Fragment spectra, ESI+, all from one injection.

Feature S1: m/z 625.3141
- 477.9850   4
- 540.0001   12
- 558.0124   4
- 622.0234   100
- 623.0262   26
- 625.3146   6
Tentative composition C30H50NaO12+. A better scan would help confirm this. Some main peaks are unassigned, so the spectrum may be mixed. RT 350 s.

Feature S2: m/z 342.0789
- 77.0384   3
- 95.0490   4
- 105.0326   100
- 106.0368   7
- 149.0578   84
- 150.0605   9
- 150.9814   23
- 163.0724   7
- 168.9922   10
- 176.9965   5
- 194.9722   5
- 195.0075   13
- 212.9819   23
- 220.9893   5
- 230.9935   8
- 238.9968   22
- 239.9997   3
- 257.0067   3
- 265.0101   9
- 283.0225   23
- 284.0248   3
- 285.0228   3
Likely calcium adduct ion: CaC17H19N2OCl+. RT 358 s.

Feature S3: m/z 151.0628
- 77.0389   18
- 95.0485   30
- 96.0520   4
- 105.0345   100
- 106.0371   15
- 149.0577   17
Ion formula C6H7N4O+; adduct and structure open. A better scan would help confirm this. Some main peaks are unassigned, so the spectrum may be mixed. RT 361 s.

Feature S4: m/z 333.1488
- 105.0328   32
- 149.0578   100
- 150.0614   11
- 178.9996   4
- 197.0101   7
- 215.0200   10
Tentative composition C18H22NO5+. The selected precursor is its M+1 isotope peak. RT 361 s.

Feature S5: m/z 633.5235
- 149.0576   100 C9H9O2+
- 150.0609   10
- 245.2233   5 C18H29+
- 263.2333   10 C18H31O+
- 281.2435   15 C18H33O2+
- 282.2473   3
- 299.2550   11 C18H35O3+
- 315.1173   3
Tentative composition C36H73O8+. A better scan would help confirm this. RT 365 s.
Candidates for C18H36O4 [2M+H]+, with the chance of each: 9,10-Dihydroxystearic acid, CCCCCCCCC(O)C(O)CCCCCCCC(=O)O: 30% | 1-[(2S,5R)-5-ethyloxolan-2-yl]dodecane-1,4,5-triol, CCCCCCCC(O)C(O)CCC(O)C1CCC(CC)O1: 3% | something else: 67%

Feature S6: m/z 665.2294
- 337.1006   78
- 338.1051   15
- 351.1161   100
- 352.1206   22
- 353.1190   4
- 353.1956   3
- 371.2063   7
Tentative formulas, best first: C28H41O18+ (score 0.38, explains 98%). RT 381 s.

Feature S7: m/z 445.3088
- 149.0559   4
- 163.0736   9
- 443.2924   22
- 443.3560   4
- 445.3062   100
Tentative composition C22H46NaO7+. This ion alone may not settle the call. RT 398 s.

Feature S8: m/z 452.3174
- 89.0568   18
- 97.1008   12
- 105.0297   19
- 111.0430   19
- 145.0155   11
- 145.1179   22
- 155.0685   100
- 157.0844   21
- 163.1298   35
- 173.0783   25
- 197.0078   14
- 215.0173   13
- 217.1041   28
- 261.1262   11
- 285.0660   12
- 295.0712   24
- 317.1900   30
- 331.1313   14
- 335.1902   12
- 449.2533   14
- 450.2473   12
[M+NH4]+ of C22H42O8; best candidate, uncertain: Bis[2-(2-butoxyethoxy)ethyl] hexandioate, CCCCOCCOCCOC(=O)CCCCC(=O)OCCOCCOCCCC. RT 399 s.

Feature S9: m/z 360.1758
- 105.0324   87 C7H5O+
- 106.0356   6
- 163.0729   100 C10H11O2+ (C10H15NO3 lost)
- 164.0764   9
- 178.9988   4
- 197.0094   9
- 215.0197   12
[M+NH4]+ of C20H22O5; best candidate, uncertain: Di(propylene glycol) dibenzoate, CC(COCC(C)OC(=O)c1ccccc1)OC(=O)c1ccccc1. Likely class: Benzene and substituted derivatives. RT 404 s.
Candidates for C20H22O5 [M+NH4]+, with the chance of each: Di(propylene glycol) dibenzoate, CC(COCC(C)OC(=O)c1ccccc1)OC(=O)c1ccccc1: 62% | 2-(2-benzoyloxypropoxy)propyl benzoate, CC(COC(=O)c1ccccc1)OCC(C)OC(=O)c1ccccc1: 14% | 2-(1-benzoyloxypropan-2-yloxy)propyl benzoate, CC(COC(=O)c1ccccc1)OC(C)COC(=O)c1ccccc1: 6% | 3-(3-benzoyloxypropoxy)propyl benzoate, O=C(OCCCOCCCOC(=O)c1ccccc1)c1ccccc1: 4% | something else: 14%

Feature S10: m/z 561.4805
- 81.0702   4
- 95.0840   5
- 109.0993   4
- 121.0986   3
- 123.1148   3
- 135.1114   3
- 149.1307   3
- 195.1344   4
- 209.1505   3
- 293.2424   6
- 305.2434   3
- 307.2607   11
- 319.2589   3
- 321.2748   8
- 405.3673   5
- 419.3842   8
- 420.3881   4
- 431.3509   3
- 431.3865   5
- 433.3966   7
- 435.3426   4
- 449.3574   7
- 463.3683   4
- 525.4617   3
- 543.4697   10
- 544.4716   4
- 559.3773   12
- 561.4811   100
Neutral losses: H2O to 543.4697. By mass alone: 81.0702 C6H9+. RT 407 s.

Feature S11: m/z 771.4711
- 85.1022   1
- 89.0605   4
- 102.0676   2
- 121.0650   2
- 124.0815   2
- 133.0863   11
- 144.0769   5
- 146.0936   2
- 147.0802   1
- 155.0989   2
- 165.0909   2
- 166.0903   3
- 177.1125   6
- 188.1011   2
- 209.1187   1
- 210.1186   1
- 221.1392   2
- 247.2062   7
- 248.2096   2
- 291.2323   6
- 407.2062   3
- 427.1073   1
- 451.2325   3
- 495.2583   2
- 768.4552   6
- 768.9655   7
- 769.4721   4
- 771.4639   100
By mass alone: 89.0605 C4H9O2+, 85.1022 C6H13+. RT 413 s.

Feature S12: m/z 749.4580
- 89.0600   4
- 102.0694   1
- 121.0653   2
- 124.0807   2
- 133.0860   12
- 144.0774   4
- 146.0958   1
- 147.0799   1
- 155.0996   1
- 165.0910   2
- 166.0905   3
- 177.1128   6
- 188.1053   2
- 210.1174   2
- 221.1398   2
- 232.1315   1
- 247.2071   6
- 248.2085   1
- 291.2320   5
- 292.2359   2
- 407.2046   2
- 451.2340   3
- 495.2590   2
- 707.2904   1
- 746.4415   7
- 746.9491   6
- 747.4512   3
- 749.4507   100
By mass alone: 89.0600 C4H9O2+. RT 413 s.

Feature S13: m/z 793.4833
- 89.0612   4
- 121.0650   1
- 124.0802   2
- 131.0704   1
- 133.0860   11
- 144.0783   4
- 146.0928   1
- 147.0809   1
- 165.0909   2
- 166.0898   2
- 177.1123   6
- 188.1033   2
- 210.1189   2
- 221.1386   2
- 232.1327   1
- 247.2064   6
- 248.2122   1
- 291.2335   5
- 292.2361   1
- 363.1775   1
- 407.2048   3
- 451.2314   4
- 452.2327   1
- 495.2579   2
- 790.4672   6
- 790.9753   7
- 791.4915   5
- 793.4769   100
By mass alone: 89.0612 C4H9O2+. RT 414 s.

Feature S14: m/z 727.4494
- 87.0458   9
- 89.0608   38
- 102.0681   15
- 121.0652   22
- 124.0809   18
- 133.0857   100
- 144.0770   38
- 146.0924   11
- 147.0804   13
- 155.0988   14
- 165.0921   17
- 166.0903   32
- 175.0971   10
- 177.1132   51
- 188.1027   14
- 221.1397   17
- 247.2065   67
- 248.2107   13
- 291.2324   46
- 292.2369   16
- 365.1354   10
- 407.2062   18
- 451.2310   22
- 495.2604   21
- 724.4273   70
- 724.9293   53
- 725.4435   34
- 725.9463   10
By mass alone: 89.0608 C4H9O2+. RT 414 s.

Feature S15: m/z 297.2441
- 67.0562   7
- 69.0718   11
- 79.0556   11 C6H7+
- 81.0715   22
- 83.0499   6 C5H7O+
- 83.0868   17 C6H11+
- 91.0557   7 C7H7+
- 93.0719   28
- 95.0868   42 C7H11+
- 97.0665   13
- 107.0861   35 C8H11+ (C10H22O3 lost)
- 109.1017   26 C8H13+ (C10H20O3 lost)
- 111.0819   9 C7H11O+ (C11H22O2 lost)
- 119.0866   6 C9H11+ (C9H22O3 lost)
- 121.1015   25 C9H13+ (C9H20O3 lost)
- 123.1173   8 C9H15+ (C9H18O3 lost)
- 135.1175   36 C10H15+ (C8H18O3 lost)
- 145.1032   9
- 149.1318   11 C11H17+ (C7H16O3 lost)
- 153.1282   97 C10H17O+ (C8H16O2 lost)
- 154.1319   9
- 169.1235   19 C10H17O2+ (C8H16O lost)
- 169.1591   31 C11H21O+ (C7H12O2 lost)
- 183.1386   100 C11H19O2+ (C7H14O lost)
- 184.1422   7
- 233.2297   6
- 251.2380   22 C17H31O+ (CH2O2 lost)
- 279.2346   9
Ion formula C18H33O3+; adduct and structure open. RT 425 s.

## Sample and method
Species: Homo sapiens
MS platform: maXis
Preparation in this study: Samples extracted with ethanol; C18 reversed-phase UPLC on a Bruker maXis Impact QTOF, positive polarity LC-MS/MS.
Method: C18 RP-UPLC maXis Impact positive mode
Clinical group: healthy late preterm infant
Material: skin swab
